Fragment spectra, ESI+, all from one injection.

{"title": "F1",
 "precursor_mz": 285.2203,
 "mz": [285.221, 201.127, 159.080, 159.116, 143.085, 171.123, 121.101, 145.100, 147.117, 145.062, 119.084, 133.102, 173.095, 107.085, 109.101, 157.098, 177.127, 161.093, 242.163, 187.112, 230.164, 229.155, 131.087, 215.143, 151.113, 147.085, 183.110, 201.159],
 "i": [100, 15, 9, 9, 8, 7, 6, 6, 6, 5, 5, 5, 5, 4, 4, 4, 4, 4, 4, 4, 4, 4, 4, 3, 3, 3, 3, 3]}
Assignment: Tentative composition C20H29O+. RT = 2.8 min.
Annotated peaks: 285.221 C20H29O+ (precursor) | 215.143 C15H19O+ (C5H10 lost) | 201.127 C14H17O+ (C6H12 lost) | 187.112 C13H15O+ (C7H14 lost) | 177.127 C12H17O+ (C8H12 lost) | 173.095 C12H13O+ (C8H16 lost) | 159.116 C12H15+ (C8H14O lost) | 159.080 C11H11O+ (C9H18 lost) | 151.113 C10H15O+ (C10H14 lost) | 147.117 C11H15+ (C9H14O lost) | 145.100 C11H13+ (C9H16O lost) | 143.085 C11H11+ (C9H18O lost) | 133.102 C10H13+ (C10H16O lost) | 131.087 C10H11+ (C10H18O lost) | 121.101 C9H13+ (C11H16O lost) | 119.084 C9H11+ (C11H18O lost) | 109.101 C8H13+ (C12H16O lost) | 107.085 C8H11+ (C12H18O lost)

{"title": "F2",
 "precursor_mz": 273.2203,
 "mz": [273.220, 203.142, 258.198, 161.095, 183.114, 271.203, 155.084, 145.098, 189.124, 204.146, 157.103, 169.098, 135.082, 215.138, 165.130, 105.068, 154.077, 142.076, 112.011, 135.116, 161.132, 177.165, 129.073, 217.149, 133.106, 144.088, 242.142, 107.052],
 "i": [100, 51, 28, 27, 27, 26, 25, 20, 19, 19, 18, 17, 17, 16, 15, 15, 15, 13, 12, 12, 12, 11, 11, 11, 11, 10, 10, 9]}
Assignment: Ion formula C19H29O+; adduct and structure open. This scan alone may not settle the call. RT = 2.9 min

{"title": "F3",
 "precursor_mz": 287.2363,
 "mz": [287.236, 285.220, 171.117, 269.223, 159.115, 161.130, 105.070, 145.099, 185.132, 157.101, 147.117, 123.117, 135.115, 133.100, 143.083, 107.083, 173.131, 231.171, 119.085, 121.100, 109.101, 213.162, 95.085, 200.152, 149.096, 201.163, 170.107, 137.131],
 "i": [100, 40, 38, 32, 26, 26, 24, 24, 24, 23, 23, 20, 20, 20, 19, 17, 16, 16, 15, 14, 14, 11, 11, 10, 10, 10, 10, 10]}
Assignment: Ion formula C20H31O+; adduct and structure open. RT = 2.9 min.
Annotated peaks: 287.236 C20H31O+ (precursor) | 213.162 C16H21+ (C4H10O lost) | 201.163 C15H21+ (C5H10O lost) | 185.132 C14H17+ (C6H14O lost) | 173.131 C13H17+ (C7H14O lost) | 171.117 C13H15+ (C7H16O lost) | 157.101 C12H13+ (C8H18O lost) | 149.096 C10H13O+ (C10H18 lost) | 147.117 C11H15+ (C9H16O lost) | 137.131 C10H17+ (C10H14O lost) | 135.115 C10H15+ (C10H16O lost) | 133.100 C10H13+ (C10H18O lost) | 123.117 C9H15+ (C11H16O lost) | 121.100 C9H13+ (C11H18O lost) | 119.085 C9H11+ (C11H20O lost) | 109.101 C8H13+ (C12H18O lost) | 105.070 C8H9+ (C12H22O lost) | 95.085 C7H11+ (C13H20O lost)

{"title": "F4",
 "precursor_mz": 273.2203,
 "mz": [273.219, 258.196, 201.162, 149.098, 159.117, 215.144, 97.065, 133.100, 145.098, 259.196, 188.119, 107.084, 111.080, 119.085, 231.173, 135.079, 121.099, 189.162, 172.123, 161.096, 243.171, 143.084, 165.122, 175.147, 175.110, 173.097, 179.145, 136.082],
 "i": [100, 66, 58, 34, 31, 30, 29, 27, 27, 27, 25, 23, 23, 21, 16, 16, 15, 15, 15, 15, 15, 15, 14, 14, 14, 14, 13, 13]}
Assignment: Tentative composition C19H29O+. RT = 3.0 min.
Annotated peaks: 273.219 C19H29O+ (precursor) | 231.173 C16H23O+ (C3H6 lost) | 215.144 C15H19O+ (C4H10 lost) | 201.162 C15H21+ (C4H8O lost) | 189.162 C14H21+ (C5H8O lost) | 179.145 C12H19O+ (C7H10 lost) | 175.147 C13H19+ (C6H10O lost) | 175.110 C12H15O+ (C7H14 lost) | 173.097 C12H13O+ (C7H16 lost) | 161.096 C11H13O+ (C8H16 lost) | 159.117 C12H15+ (C7H14O lost) | 149.098 C10H13O+ (C9H16 lost) | 135.079 C9H11O+ (C10H18 lost) | 133.100 C10H13+ (C9H16O lost) | 119.085 C9H11+ (C10H18O lost) | 111.080 C7H11O+ (C12H18 lost) | 107.084 C8H11+ (C11H18O lost) | 97.065 C6H9O+ (C13H20 lost)

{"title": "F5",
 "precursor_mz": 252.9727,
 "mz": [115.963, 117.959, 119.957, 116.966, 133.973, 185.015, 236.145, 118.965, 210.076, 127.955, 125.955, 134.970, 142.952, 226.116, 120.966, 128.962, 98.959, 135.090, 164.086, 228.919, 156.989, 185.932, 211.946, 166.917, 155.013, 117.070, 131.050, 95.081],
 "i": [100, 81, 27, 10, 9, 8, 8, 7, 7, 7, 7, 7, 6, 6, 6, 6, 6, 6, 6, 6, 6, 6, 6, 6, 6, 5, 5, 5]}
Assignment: Reads as inorganic or metal-containing ion. This scan alone may not settle the call. RT = 4.0 min

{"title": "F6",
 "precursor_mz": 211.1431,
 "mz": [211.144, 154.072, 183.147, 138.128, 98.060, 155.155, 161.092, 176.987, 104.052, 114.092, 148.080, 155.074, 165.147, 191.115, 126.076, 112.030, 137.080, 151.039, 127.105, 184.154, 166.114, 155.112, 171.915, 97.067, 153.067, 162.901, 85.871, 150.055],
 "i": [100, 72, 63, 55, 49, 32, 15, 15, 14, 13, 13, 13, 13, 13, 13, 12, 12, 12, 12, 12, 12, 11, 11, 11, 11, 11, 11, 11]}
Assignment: Tentatively Cyclo(proline-leucine), CC(C)CC1NC(=O)C2CCCN2C1=O or a related isomer (C11H18N2O2, [M+H]+). RT = 5.3 min

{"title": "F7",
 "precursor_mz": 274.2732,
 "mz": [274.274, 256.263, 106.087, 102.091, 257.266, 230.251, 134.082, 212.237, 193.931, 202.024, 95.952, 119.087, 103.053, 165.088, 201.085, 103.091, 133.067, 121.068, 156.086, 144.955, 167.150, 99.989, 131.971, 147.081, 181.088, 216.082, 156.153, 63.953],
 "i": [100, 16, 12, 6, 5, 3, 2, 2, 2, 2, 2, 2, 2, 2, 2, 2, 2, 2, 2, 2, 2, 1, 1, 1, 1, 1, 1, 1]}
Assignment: Tentative composition C16H36NO2+. RT = 6.0 min.
Structure candidates, most likely first: Palmitic acid, CCCCCCCCCCCCCCCC(=O)O as [M+NH4]+ 24% | Lauryldiethanolamine, CCCCCCCCCCCCN(CCO)CCO as [M+H]+ 4% | something else 72%
Annotated peaks: 274.274 C16H36NO2+ (precursor) | 256.263 C16H34NO+ (H2O lost) | 212.237 C14H30N+ (C2H6O2 lost) | 106.087 C4H12NO2+ (C12H24 lost) | 102.091 C5H12NO+ (C11H24O lost)

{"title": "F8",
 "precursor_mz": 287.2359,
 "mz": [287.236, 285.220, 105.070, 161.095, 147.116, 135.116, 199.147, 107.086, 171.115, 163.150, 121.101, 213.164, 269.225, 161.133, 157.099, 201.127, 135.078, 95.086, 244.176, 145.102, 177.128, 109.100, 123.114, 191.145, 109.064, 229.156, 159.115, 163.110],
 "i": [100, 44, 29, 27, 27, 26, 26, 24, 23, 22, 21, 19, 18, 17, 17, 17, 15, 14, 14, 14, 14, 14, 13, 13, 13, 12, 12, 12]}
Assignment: Ion formula C20H31O+; adduct and structure open. RT = 6.9 min.
Annotated peaks: 287.236 C20H31O+ (precursor) | 269.225 C20H29+ (H2O lost) | 213.164 C16H21+ (C4H10O lost) | 201.127 C14H17O+ (C6H14 lost) | 199.147 C15H19+ (C5H12O lost) | 191.145 C13H19O+ (C7H12 lost) | 177.128 C12H17O+ (C8H14 lost) | 163.110 C11H15O+ (C9H16 lost) | 161.133 C12H17+ (C8H14O lost) | 161.095 C11H13O+ (C9H18 lost) | 159.115 C12H15+ (C8H16O lost) | 147.116 C11H15+ (C9H16O lost) | 145.102 C11H13+ (C9H18O lost) | 135.116 C10H15+ (C10H16O lost) | 121.101 C9H13+ (C11H18O lost) | 109.100 C8H13+ (C12H18O lost) | 109.064 C7H9O+ (C13H22 lost) | 107.086 C8H11+ (C12H20O lost) | 105.070 C8H9+ (C12H22O lost) | 95.086 C7H11+ (C13H20O lost)

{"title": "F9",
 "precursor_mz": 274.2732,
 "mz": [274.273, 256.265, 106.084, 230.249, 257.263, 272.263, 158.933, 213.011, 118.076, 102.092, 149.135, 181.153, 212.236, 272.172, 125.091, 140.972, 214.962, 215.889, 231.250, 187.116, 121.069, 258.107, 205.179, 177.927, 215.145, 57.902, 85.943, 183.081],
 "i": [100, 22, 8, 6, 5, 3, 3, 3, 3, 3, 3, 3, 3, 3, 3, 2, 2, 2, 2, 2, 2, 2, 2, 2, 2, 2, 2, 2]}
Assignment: Tentative composition C16H36NO2+. RT = 10.0 min

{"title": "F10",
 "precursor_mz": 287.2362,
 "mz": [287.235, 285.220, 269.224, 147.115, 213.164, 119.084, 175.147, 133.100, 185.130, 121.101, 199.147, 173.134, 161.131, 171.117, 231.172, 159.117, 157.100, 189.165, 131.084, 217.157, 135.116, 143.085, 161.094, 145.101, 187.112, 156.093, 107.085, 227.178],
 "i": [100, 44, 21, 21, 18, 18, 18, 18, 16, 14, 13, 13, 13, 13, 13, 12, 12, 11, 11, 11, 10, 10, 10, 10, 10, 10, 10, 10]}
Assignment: Ion formula C20H31O+; adduct and structure open. RT = 10.9 min.
Annotated peaks: 287.235 C20H31O+ (precursor) | 269.224 C20H29+ (H2O lost) | 227.178 C17H23+ (C3H8O lost) | 217.157 C15H21O+ (C5H10 lost) | 213.164 C16H21+ (C4H10O lost) | 199.147 C15H19+ (C5H12O lost) | 189.165 C14H21+ (C6H10O lost) | 187.112 C13H15O+ (C7H16 lost) | 185.130 C14H17+ (C6H14O lost) | 175.147 C13H19+ (C7H12O lost) | 173.134 C13H17+ (C7H14O lost) | 171.117 C13H15+ (C7H16O lost) | 161.131 C12H17+ (C8H14O lost) | 159.117 C12H15+ (C8H16O lost) | 157.100 C12H13+ (C8H18O lost) | 145.101 C11H13+ (C9H18O lost) | 143.085 C11H11+ (C9H20O lost) | 135.116 C10H15+ (C10H16O lost) | 133.100 C10H13+ (C10H18O lost) | 131.084 C10H11+ (C10H20O lost) | 121.101 C9H13+ (C11H18O lost) | 119.084 C9H11+ (C11H20O lost) | 107.085 C8H11+ (C12H20O lost)

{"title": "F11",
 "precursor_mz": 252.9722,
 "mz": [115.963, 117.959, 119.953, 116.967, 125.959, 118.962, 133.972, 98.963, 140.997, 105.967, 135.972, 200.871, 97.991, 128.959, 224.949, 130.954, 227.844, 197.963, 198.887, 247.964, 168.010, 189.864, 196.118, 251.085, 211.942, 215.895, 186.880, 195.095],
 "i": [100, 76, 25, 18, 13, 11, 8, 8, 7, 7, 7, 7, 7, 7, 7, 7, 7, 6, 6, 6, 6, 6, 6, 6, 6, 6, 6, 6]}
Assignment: Reads as inorganic or metal-containing ion. This scan alone may not settle the call. RT = 12.0 min

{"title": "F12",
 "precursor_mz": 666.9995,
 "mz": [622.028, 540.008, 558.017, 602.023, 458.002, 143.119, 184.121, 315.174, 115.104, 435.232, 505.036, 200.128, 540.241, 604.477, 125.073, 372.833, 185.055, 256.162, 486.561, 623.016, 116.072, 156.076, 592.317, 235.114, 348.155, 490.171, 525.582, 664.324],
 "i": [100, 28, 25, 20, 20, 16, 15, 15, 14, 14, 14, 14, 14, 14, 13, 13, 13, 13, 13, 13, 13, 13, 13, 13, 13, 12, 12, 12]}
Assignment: Losses from the precursor: CO2 to 623.016. Small ions: 116.072 C5H10NO2+. Formula: undetermined. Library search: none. RT = 12.4 min

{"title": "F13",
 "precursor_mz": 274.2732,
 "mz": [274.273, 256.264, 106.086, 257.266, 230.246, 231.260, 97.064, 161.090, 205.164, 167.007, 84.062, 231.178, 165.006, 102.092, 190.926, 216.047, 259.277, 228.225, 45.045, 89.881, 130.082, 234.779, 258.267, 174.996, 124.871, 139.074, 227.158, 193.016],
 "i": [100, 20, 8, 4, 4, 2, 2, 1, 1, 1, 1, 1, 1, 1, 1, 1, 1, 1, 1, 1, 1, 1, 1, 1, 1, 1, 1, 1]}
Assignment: Tentative composition C16H36NO2+. RT = 14.0 min.
Structure candidates, most likely first: Palmitic acid, CCCCCCCCCCCCCCCC(=O)O as [M+NH4]+ 20% | Lauryldiethanolamine, CCCCCCCCCCCCN(CCO)CCO as [M+H]+ 5% | something else 75%
Annotated peaks: 274.273 C16H36NO2+ (precursor) | 256.264 C16H34NO+ (H2O lost) | 230.246 C14H32NO+ (C2H4O lost) | 106.086 C4H12NO2+ (C12H24 lost) | 102.092 C5H12NO+ (C11H24O lost) | 97.064 C6H9O+ (C10H27NO lost)

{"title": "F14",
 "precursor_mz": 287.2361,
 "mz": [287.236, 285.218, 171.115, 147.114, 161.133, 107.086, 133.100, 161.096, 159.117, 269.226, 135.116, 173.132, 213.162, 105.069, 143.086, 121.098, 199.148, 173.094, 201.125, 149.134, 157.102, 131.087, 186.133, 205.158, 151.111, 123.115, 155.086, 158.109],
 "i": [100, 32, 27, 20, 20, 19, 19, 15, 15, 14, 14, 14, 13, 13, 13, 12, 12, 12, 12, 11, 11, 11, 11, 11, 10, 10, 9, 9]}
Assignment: Ion formula C20H31O+; adduct and structure open. RT = 14.9 min.
Annotated peaks: 287.236 C20H31O+ (precursor) | 269.226 C20H29+ (H2O lost) | 213.162 C16H21+ (C4H10O lost) | 205.158 C14H21O+ (C6H10 lost) | 199.148 C15H19+ (C5H12O lost) | 173.132 C13H17+ (C7H14O lost) | 173.094 C12H13O+ (C8H18 lost) | 161.133 C12H17+ (C8H14O lost) | 161.096 C11H13O+ (C9H18 lost) | 159.117 C12H15+ (C8H16O lost) | 157.102 C12H13+ (C8H18O lost) | 155.086 C12H11+ (C8H20O lost) | 151.111 C10H15O+ (C10H16 lost) | 149.134 C11H17+ (C9H14O lost) | 143.086 C11H11+ (C9H20O lost) | 135.116 C10H15+ (C10H16O lost) | 133.100 C10H13+ (C10H18O lost) | 131.087 C10H11+ (C10H20O lost) | 107.086 C8H11+ (C12H20O lost) | 105.069 C8H9+ (C12H22O lost)

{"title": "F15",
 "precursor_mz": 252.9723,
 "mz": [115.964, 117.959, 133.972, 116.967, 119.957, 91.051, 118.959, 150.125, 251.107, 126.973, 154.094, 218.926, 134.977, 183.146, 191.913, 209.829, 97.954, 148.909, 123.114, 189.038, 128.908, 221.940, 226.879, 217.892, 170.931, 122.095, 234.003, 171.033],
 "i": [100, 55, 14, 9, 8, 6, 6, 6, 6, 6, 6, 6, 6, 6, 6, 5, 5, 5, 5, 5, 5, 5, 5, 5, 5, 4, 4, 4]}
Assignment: Reads as inorganic or metal-containing ion. This scan alone may not settle the call. RT = 16.0 min

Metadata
Instrument: maXis
Run details: run type: blank
Study: Cave Bacteria Metabolic Profiling
